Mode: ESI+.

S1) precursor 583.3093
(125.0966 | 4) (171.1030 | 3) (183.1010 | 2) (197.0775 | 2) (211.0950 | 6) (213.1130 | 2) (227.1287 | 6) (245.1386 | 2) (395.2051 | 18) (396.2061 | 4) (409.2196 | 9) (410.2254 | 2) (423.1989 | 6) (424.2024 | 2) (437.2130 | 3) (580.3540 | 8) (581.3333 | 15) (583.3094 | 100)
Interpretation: Ion formula probably C28H48NaO11+. It comes off at 367 s.
Assigned peaks: 183.1010: C10H15O3+; 211.0950: C9H16NaO4+; 213.1130: C11H17O4+; 227.1287: C12H19O4+; 245.1386: C12H21O5+; 395.2051: C19H32NaO7+; 409.2196: C20H34NaO7+; 423.1989: C20H32NaO8+; 583.3094: precursor

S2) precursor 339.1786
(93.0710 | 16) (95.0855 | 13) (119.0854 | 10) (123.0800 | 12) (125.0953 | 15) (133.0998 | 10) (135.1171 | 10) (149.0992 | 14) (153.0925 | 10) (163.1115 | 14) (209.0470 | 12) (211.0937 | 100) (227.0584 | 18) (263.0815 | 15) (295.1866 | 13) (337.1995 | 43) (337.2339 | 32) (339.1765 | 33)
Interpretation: Fragments with one fitting formula: 135.1171 C10H15+, 119.0854 C9H11+, 95.0855 C7H11+. No confident formula. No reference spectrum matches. It comes off at 367 s.

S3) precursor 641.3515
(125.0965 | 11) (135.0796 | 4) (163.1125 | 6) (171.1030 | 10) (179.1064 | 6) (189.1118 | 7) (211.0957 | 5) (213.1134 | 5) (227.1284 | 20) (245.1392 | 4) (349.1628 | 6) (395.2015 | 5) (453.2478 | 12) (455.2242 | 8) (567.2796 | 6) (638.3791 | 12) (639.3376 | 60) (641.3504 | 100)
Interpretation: Fragments with one fitting formula: 163.1125 C11H15O+. No confident formula. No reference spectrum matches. It comes off at 368 s.

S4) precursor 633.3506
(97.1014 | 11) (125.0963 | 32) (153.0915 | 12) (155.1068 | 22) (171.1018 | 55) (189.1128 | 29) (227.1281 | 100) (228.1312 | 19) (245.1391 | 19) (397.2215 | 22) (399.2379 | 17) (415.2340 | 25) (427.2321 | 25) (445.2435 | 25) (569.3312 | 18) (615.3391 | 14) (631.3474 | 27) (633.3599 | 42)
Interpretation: Ion formula probably C31H53O13+. It comes off at 369 s.
Assigned peaks: 97.1014: C7H13+; 153.0915: C9H13O2+; 155.1068: C9H15O2+; 171.1018: C9H15O3+; 189.1128: C9H17O4+; 227.1281: C12H19O4+; 245.1391: C12H21O5+; 399.2379: C21H35O7+; 415.2340: C21H35O8+; 427.2321: C22H35O8+; 445.2435: C22H37O9+; 615.3391: C31H51O12+

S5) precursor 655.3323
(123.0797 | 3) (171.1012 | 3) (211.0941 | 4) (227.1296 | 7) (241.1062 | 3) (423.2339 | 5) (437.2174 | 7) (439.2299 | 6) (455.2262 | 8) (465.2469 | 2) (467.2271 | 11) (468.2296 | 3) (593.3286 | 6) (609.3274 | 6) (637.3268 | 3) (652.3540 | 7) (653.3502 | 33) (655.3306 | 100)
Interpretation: Ion formula probably C31H52NaO13+. It comes off at 369 s.

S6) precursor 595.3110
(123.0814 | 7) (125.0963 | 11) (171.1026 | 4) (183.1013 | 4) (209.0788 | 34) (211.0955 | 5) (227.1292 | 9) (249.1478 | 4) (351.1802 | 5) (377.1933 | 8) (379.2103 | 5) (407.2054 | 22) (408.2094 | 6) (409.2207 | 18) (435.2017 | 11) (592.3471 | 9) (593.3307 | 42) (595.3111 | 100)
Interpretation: No confident formula. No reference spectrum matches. It comes off at 369 s.

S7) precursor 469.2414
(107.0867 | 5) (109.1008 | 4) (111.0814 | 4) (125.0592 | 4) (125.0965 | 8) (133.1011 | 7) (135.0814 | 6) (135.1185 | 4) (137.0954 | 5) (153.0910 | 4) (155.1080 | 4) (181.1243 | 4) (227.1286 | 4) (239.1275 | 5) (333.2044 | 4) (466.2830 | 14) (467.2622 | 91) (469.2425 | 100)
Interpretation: Fragments with one fitting formula: 133.1011 C10H13+. No confident formula. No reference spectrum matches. It comes off at 370 s.

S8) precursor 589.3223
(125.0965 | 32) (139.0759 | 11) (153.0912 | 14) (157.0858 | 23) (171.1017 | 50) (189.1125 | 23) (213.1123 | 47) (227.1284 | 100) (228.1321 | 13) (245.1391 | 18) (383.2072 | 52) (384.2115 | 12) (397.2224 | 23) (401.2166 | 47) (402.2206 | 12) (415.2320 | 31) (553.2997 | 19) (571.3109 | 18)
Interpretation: Ion formula probably C29H49O12+. It comes off at 371 s.
Assigned peaks: 139.0759: C8H11O2+; 153.0912: C9H13O2+; 157.0858: C8H13O3+; 171.1017: C9H15O3+; 189.1125: C9H17O4+; 213.1123: C11H17O4+; 227.1284: C12H19O4+; 245.1391: C12H21O5+; 383.2072: C20H31O7+; 397.2224: C21H33O7+; 401.2166: C20H33O8+; 571.3109: C29H47O11+

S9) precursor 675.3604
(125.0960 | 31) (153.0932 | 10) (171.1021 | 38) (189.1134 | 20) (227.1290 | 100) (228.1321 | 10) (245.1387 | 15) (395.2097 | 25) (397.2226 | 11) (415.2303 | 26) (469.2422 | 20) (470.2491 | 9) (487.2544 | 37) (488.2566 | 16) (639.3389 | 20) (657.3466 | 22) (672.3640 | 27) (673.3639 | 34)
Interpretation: Ion formula probably C33H55O14+. Estimated probability 0.59. It comes off at 371 s.
Assigned peaks: 171.1021: C9H15O3+; 189.1134: C9H17O4+; 227.1290: C12H19O4+; 245.1387: C12H21O5+; 397.2226: C21H33O7+; 487.2544: C24H39O10+; 639.3389: C33H51O12+

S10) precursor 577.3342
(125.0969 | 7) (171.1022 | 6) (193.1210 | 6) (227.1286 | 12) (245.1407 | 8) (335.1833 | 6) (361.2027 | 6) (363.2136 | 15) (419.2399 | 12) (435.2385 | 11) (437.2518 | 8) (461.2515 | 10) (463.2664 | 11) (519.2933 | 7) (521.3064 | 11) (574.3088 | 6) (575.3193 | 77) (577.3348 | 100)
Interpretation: Fragments with one fitting formula: 171.1022 C9H15O3+. No confident formula. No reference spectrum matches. It comes off at 372 s.

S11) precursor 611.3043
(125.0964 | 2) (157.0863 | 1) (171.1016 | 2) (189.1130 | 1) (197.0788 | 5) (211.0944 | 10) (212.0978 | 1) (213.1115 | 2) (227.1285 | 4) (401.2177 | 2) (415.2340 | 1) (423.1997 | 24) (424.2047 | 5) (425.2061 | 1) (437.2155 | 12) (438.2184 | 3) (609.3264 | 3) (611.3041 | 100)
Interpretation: Ion formula probably C29H48NaO12+. It comes off at 372 s.
Assigned peaks: 157.0863: C8H13O3+; 171.1016: C9H15O3+; 189.1130: C9H17O4+; 197.0788: C8H14NaO4+; 211.0944: C9H16NaO4+; 213.1115: C11H17O4+; 227.1285: C12H19O4+; 401.2177: C20H33O8+; 423.1997: C20H32NaO8+; 437.2155: C21H34NaO8+; 611.3041: precursor

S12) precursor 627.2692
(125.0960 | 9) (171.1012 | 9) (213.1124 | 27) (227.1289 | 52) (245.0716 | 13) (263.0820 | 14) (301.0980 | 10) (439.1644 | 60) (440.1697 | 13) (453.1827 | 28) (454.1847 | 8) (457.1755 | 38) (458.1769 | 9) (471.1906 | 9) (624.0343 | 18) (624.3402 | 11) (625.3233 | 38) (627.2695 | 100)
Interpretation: No confident formula. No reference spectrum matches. It comes off at 373 s.

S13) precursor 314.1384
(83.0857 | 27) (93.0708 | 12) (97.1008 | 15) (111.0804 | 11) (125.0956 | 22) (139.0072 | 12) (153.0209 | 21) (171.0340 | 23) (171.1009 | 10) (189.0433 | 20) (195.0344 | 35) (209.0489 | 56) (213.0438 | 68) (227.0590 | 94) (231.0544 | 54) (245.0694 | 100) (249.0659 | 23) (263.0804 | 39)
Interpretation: Fragments with one fitting formula: 111.0804 C7H11O+, 83.0857 C6H11+. No confident formula. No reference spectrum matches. It comes off at 373 s.

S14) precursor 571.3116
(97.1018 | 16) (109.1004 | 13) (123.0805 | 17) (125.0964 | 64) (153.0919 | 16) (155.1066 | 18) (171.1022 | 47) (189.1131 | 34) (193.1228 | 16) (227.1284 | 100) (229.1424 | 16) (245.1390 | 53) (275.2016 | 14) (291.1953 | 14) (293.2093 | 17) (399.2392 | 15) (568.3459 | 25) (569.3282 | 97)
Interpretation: Ion formula probably C29H47O11+. It comes off at 374 s.
Assigned peaks: 97.1018: C7H13+; 109.1004: C8H13+; 123.0805: C8H11O+; 153.0919: C9H13O2+; 155.1066: C9H15O2+; 171.1022: C9H15O3+; 189.1131: C9H17O4+; 193.1228: C12H17O2+; 227.1284: C12H19O4+; 245.1390: C12H21O5+; 275.2016: C18H27O2+; 291.1953: C18H27O3+; 399.2392: C21H35O7+

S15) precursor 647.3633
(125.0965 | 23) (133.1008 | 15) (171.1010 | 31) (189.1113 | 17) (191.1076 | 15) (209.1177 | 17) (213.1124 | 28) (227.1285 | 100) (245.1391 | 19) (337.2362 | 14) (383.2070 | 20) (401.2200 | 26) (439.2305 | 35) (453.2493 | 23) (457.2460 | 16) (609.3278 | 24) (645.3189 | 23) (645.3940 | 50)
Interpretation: No confident formula. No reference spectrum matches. It comes off at 374 s.

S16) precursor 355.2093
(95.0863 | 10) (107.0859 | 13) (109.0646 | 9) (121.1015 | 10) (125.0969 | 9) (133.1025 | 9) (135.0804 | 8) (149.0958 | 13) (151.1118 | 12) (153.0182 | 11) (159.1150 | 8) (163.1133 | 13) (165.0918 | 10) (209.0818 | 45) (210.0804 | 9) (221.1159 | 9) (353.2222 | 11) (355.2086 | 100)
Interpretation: Fragments with one fitting formula: 151.1118 C10H15O+, 135.0804 C9H11O+, 121.1015 C9H13+, 109.0646 C7H9O+, 107.0859 C8H11+. No confident formula. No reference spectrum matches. It comes off at 375 s.

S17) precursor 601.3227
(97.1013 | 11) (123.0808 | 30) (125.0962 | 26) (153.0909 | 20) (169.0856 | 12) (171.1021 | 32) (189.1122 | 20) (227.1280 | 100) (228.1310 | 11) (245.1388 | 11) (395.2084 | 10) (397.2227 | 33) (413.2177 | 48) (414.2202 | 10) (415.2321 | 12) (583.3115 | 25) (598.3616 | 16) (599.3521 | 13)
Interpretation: Ion formula probably C30H49O12+. Estimated probability 0.58. It comes off at 375 s.
Assigned peaks: 97.1013: C7H13+; 123.0808: C8H11O+; 153.0909: C9H13O2+; 169.0856: C9H13O3+; 171.1021: C9H15O3+; 189.1122: C9H17O4+; 227.1280: C12H19O4+; 245.1388: C12H21O5+; 397.2227: C21H33O7+; 413.2177: C21H33O8+; 415.2321: C21H35O8+; 583.3115: C30H47O11+

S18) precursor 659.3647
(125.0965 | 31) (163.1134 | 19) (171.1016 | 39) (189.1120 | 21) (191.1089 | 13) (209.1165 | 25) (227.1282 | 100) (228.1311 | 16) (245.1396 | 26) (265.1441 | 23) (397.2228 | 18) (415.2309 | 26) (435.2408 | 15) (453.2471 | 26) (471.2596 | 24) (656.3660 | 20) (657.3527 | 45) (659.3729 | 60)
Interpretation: Fragments with one fitting formula: 171.1016 C9H15O3+. No confident formula. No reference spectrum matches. It comes off at 376 s.

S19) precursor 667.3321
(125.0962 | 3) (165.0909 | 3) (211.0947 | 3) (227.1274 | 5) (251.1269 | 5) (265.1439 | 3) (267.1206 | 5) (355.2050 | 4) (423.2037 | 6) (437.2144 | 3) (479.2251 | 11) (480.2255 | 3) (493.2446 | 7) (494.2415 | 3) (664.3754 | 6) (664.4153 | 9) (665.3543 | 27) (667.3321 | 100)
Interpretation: No confident formula. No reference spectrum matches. It comes off at 376 s.

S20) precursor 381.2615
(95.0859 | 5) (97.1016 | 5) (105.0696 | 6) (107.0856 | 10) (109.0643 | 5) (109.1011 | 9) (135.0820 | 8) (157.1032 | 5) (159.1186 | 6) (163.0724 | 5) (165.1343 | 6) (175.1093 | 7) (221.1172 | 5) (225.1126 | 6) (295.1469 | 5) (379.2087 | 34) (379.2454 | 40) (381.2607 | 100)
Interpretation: Fragments with one fitting formula: 109.1011 C8H13+, 107.0856 C8H11+, 105.0696 C8H9+, 97.1016 C7H13+, 95.0859 C7H11+. No confident formula. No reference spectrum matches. It comes off at 377 s.

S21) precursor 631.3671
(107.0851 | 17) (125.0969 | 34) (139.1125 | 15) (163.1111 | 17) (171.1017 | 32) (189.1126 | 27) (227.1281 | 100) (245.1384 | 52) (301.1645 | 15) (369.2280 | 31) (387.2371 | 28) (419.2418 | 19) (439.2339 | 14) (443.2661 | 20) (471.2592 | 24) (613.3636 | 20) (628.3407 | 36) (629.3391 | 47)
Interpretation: Ion formula probably C32H55O12+. This spectrum alone may not be enough to confirm it. Estimated probability 0.53. It comes off at 378 s.
Assigned peaks: 107.0851: C8H11+; 139.1125: C9H15O+; 163.1111: C11H15O+; 171.1017: C9H15O3+; 189.1126: C9H17O4+; 227.1281: C12H19O4+; 245.1384: C12H21O5+; 301.1645: C15H25O6+; 369.2280: C20H33O6+; 439.2339: C23H35O8+; 471.2592: C24H39O9+

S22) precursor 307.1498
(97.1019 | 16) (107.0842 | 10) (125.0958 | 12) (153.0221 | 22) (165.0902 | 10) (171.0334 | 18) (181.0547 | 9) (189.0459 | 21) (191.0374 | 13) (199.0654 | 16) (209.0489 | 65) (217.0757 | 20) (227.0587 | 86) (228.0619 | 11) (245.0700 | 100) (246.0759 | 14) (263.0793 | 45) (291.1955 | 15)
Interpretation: Likely calcium adduct ion: CaC12H29NO3S+. Estimated probability 0.56. It comes off at 378 s.

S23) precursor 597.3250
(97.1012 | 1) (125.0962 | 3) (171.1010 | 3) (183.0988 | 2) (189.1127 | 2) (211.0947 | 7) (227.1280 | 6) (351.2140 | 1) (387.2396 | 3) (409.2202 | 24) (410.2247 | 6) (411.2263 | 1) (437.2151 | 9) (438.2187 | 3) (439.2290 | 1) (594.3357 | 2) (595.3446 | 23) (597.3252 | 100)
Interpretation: Ion formula probably C29H50NaO11+. It comes off at 379 s.
Assigned peaks: 97.1012: C7H13+; 171.1010: C9H15O3+; 183.0988: C8H16NaO3+; 189.1127: C9H17O4+; 211.0947: C9H16NaO4+; 227.1280: C12H19O4+; 351.2140: C18H32NaO5+; 387.2396: C20H35O7+; 409.2202: C20H34NaO7+; 437.2151: C21H34NaO8+; 597.3252: precursor

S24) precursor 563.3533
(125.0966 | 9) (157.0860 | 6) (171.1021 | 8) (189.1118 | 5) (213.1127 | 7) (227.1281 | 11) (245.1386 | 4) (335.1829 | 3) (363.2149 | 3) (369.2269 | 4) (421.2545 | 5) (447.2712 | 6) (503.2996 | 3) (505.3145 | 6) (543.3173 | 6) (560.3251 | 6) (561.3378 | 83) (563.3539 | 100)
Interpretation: Fragments with one fitting formula: 171.1021 C9H15O3+, 157.0860 C8H13O3+. No confident formula. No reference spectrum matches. It comes off at 381 s.

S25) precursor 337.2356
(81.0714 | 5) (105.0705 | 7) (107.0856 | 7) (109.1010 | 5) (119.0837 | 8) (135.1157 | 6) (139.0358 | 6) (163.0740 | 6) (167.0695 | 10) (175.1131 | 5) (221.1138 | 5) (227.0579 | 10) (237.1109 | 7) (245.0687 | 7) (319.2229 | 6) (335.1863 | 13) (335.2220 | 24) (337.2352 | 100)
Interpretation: Ion formula probably C18H34NaO4+. This spectrum alone may not be enough to confirm it. It comes off at 381 s.

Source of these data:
Source: Homo sapiens
MS platform: maXis
Preparation in this study: C18 reversed-phase UPLC coupled to a Bruker Daltonics maXis Impact QTOF mass spectrometer for untargeted metabolomics.
Method: C18 RP-UPLC, Bruker maXis Impact
Project: ONR Fecal match - ONR Plasma match
